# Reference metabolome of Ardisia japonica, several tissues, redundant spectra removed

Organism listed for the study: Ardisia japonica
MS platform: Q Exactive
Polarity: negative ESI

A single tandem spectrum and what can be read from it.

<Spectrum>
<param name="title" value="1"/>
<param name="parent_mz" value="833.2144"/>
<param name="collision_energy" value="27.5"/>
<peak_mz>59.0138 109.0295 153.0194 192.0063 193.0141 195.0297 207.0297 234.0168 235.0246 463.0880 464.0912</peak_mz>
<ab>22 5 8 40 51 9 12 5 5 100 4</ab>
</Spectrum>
By mass alone: 109.0295 C6H5O2-, 59.0138 C2H3O2-.
